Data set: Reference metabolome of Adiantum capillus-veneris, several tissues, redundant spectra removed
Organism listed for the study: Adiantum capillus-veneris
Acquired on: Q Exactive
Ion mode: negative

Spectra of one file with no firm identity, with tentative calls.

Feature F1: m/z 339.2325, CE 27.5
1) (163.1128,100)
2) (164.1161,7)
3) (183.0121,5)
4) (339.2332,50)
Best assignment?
[M-H]- of C23H32O2; best candidate, uncertain: 2,2`-Methylenebis(6-tert-butyl-p-cresol), Cc1cc(Cc2cc(C)cc(C(C)(C)C)c2O)c(O)c(C(C)(C)C)c1.
Chance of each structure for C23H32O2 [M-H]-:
2,2`-Methylenebis(6-tert-butyl-p-cresol), Cc1cc(Cc2cc(C)cc(C(C)(C)C)c2O)c(O)c(C(C)(C)C)c1 (51%)
Cc1ccc(C(C)(C)C)c(Cc2c(C(C)(C)C)ccc(C)c2O)c1O (5%)
Cc1cc(O)c(Cc2c(O)cc(C)cc2C(C)(C)C)c(C(C)(C)C)c1 (4%)
Cc1cc(O)c(C(C)(C)C)cc1Cc1cc(C(C)(C)C)c(O)cc1C (4%)
Cc1cc(O)c(Cc2cc(C(C)(C)C)c(C)cc2O)cc1C(C)(C)C (4%)
not listed (32%)
Peaks:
163.1128: C11H15O- (C12H16O lost)
339.2332: C23H31O2- (precursor)

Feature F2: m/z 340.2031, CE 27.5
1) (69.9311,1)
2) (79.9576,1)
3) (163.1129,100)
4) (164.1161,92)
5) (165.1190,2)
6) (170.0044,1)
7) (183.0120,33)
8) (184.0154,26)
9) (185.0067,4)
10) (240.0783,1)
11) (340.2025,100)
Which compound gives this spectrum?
Ion formula probably C20H26N3O2-.
Peaks:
163.1129: C11H15O- (C9H11N3O lost)
340.2025: C20H26N3O2- (precursor)

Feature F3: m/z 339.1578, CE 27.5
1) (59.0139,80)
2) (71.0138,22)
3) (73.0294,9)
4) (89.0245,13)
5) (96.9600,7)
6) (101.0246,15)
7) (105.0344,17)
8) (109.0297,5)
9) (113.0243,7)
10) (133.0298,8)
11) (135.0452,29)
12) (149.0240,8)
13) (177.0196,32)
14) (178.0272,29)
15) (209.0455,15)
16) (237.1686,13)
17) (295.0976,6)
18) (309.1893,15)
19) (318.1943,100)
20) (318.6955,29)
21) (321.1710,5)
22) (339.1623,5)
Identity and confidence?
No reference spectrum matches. No confident formula. Small ions: 113.0243 C5H5O3-, 109.0297 C6H5O2-, 105.0344 C7H5O-, 101.0246 C4H5O3-, 89.0245 C3H5O3-, 73.0294 C3H5O2-, 71.0138 C3H3O2-, 59.0139 C2H3O2-.

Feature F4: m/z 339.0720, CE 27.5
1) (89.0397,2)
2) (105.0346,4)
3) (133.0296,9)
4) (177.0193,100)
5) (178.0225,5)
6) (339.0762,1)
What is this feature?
Tentatively Esculin, O=c1ccc2cc(OC3OC(CO)C(O)C(O)C3O)c(O)cc2o1 or a related isomer (C15H16O9, [M-H]-).
Chance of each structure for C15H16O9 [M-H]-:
Esculin, O=c1ccc2cc(OC3OC(CO)C(O)C(O)C3O)c(O)cc2o1 (52%)
Cichoriin, O=c1ccc2cc(O)c(OC3OC(CO)C(O)C(O)C3O)cc2o1 (6%)
Daphnin, O=c1ccc2ccc(OC3OC(CO)C(O)C(O)C3O)c(O)c2o1 (4%)
not listed (38%)
Peaks:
133.0296: C8H5O2-
177.0193: C9H5O4- (C6H10O5 lost)
339.0762: C15H15O9- (precursor)

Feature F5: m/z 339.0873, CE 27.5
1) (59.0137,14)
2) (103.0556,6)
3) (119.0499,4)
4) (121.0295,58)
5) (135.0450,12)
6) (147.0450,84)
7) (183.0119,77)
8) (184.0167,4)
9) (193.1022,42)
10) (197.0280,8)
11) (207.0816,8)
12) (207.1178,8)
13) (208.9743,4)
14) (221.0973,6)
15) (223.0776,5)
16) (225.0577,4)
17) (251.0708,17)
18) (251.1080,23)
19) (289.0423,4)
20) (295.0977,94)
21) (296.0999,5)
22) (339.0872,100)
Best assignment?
C19H15O6-; most likely C19H16O6 as [M-H]-. No structure assigned.
Peaks:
59.0137: C2H3O2-
103.0556: C8H7-
119.0499: C8H7O-
121.0295: C7H5O2-
135.0450: C8H7O2-
147.0450: C9H7O2- (C10H8O4 lost)
193.1022: C15H13- (C4H2O6 lost)
207.0816: C15H11O- (C4H4O5 lost)
207.1178: C16H15- (C3O6 lost)
221.0973: C16H13O- (C3H2O5 lost)
223.0776: C15H11O2- (C4H4O4 lost)
251.1080: C17H15O2- (C2O4 lost)
295.0977: C18H15O4- (CO2 lost)
339.0872: C19H15O6- (precursor)

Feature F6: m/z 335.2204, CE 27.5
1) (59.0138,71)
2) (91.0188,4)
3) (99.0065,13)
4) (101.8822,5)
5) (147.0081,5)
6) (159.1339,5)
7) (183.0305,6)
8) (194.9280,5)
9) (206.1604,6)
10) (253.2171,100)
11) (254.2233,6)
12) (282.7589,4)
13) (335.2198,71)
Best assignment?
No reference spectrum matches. No confident formula. Small ions: 59.0138 C2H3O2-.

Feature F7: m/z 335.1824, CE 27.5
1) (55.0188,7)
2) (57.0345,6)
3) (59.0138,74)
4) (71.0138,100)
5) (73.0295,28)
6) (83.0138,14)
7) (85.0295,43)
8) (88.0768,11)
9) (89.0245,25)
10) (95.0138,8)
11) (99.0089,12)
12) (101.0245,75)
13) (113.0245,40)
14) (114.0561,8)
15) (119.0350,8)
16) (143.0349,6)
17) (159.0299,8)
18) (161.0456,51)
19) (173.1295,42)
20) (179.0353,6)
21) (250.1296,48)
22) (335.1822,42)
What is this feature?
Ion formula probably C14H27N2O7-.
Peaks:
55.0188: C3H3O-
57.0345: C3H5O-
59.0138: C2H3O2-
71.0138: C3H3O2-
73.0295: C3H5O2-
83.0138: C4H3O2-
85.0295: C4H5O2-
88.0768: C4H10NO-
89.0245: C3H5O3-
95.0138: C5H3O2-
99.0089: C4H3O3-
101.0245: C4H5O3-
113.0245: C5H5O3-
114.0561: C5H8NO2-
119.0350: C4H7O4-
143.0349: C6H7O4- (C8H20N2O3 lost)
159.0299: C6H7O5- (C8H20N2O2 lost)
161.0456: C6H9O5- (C8H18N2O2 lost)
173.1295: C8H17N2O2- (C6H10O5 lost)
179.0353: C9H7O4- (C5H20N2O3 lost)
250.1296: C10H20NO6- (C4H7NO lost)
335.1822: C14H27N2O7- (precursor)

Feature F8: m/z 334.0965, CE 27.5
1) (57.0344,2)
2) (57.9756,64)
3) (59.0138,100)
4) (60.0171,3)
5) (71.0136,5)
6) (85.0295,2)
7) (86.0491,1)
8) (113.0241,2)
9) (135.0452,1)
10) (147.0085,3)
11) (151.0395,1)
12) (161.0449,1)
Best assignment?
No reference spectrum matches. Ranked ion formulas (unconfirmed): C13H20NO7S- (score 0.69, explains 75%). The first would be C13H21NO7S as [M-H]-. Under C13H20NO7S-: main product ions: 71.0136 C3H3O2-, 59.0138 C2H3O2-, 57.9756 CNS-.
